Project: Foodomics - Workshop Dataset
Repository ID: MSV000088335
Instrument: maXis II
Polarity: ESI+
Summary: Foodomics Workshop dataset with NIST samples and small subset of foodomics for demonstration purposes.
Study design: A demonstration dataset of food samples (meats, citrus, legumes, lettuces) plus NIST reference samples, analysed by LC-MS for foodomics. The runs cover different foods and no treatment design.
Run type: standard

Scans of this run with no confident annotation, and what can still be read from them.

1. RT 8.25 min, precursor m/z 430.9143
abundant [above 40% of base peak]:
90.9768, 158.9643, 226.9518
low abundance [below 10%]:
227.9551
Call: Reads as salt cluster ion (C6H6O12Na7+).

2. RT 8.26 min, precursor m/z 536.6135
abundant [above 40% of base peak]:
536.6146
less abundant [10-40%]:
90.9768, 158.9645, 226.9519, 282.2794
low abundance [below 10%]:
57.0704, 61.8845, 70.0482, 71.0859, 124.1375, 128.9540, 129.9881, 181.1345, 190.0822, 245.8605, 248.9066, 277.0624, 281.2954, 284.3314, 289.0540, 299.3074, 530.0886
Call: By mass alone: 71.0859 C5H11+, 57.0704 C4H9+. No confident formula. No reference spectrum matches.

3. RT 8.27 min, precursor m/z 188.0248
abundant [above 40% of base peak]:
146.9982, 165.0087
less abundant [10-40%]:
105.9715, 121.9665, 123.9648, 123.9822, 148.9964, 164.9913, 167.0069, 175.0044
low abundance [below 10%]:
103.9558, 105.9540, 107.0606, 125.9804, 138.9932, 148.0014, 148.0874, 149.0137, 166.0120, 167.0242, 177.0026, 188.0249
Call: Reads as iron adduct ion (FeC5H12N2O2+).

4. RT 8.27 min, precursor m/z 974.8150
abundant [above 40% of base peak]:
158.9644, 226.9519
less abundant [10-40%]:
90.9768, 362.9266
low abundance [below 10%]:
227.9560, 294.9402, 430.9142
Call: Reads as salt cluster ion (C14H10O24F6Na13+).

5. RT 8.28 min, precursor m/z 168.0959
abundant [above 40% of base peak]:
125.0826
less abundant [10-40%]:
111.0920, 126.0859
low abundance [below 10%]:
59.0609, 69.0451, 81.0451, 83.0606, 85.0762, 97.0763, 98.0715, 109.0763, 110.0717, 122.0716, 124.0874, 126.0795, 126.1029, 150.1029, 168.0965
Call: Likely formula C7H10N4O ([M+H]+, ion C7H11N4O+). Likely class: Organonitrogen compounds. The selected precursor is its M+1 isotope peak.

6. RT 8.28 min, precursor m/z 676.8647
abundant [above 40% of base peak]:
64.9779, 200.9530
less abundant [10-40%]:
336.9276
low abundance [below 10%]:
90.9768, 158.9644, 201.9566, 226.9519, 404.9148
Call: Likely inorganic or metal-containing ion.

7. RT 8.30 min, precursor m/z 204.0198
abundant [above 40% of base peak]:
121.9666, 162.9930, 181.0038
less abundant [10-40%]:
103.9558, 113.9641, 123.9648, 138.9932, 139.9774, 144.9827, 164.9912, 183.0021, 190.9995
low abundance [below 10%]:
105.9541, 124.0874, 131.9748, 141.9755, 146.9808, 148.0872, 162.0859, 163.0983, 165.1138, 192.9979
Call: Reads as iron adduct ion (FeC5H12N2O3+).

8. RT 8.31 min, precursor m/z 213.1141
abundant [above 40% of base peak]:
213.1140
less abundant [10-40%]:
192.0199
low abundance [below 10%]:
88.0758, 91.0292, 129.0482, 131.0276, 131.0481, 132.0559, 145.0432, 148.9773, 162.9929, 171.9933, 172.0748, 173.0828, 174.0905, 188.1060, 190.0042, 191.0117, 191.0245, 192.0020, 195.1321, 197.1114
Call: By mass alone: 173.0828 C9H9N4+, 132.0559 C7H6N3+, 91.0292 C5H3N2+. No confident formula. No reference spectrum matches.

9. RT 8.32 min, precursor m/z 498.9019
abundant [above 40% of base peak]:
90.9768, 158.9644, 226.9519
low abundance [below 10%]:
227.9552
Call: Reads as salt cluster ion (C7H3O10F6Na6+).

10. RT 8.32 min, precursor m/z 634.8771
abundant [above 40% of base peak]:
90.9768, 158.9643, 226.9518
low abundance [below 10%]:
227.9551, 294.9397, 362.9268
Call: Likely inorganic or metal-containing ion.

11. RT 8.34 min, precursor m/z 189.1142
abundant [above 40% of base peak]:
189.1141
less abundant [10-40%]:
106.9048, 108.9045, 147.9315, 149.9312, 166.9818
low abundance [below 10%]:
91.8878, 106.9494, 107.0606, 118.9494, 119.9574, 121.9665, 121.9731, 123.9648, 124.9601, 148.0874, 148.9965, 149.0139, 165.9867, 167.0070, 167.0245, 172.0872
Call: Tentative composition C10H13N4+. The call may need more than this one scan. Some main peaks are unassigned, so the spectrum may be mixed.

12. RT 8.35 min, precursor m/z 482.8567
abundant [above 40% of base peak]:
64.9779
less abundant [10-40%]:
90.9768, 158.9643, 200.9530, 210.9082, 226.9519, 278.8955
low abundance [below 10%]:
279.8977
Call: Likely inorganic or metal-containing ion.

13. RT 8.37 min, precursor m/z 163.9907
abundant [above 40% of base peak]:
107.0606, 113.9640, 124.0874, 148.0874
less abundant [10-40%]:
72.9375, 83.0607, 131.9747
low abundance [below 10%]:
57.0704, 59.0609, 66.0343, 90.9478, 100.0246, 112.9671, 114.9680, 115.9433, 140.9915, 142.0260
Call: Likely inorganic or metal-containing ion. This scan alone may not settle the call.

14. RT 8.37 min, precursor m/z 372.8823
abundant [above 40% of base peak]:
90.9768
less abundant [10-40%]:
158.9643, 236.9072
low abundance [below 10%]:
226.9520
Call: Likely inorganic or metal-containing ion.

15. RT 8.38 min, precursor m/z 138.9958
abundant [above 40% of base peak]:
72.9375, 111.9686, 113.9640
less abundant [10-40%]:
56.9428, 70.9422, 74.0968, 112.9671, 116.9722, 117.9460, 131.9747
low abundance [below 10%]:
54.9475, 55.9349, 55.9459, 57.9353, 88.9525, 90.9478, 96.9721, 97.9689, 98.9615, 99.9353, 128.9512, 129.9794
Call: Likely inorganic or metal-containing ion.

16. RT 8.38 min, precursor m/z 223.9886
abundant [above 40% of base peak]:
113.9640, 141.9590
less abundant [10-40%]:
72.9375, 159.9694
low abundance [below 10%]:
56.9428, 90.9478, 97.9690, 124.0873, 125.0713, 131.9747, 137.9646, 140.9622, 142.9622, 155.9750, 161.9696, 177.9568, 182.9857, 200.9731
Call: Likely inorganic or metal-containing ion.

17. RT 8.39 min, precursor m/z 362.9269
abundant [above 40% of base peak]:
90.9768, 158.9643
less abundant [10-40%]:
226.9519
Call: Reads as salt cluster ion (C5H5O10Na6+).

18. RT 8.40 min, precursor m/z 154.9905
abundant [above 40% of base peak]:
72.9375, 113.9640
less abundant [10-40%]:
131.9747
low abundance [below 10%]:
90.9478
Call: Likely inorganic or metal-containing ion.

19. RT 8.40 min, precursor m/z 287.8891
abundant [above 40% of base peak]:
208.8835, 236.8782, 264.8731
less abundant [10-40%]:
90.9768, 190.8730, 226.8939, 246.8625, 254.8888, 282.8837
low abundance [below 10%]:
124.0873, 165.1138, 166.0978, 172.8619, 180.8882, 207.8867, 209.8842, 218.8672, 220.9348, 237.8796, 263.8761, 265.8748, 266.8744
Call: Likely inorganic or metal-containing ion.

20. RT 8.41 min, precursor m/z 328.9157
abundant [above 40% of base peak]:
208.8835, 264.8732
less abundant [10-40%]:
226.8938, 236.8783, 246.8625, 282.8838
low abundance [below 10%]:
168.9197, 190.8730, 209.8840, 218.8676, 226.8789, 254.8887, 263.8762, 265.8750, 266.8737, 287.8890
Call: Likely inorganic or metal-containing ion.

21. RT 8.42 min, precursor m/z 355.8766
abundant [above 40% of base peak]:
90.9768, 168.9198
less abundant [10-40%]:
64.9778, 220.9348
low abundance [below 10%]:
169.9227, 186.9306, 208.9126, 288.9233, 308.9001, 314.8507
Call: Likely inorganic or metal-containing ion.

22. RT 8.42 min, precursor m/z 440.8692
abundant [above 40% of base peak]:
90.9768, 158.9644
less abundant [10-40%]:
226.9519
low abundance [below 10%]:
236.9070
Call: Likely inorganic or metal-containing ion.
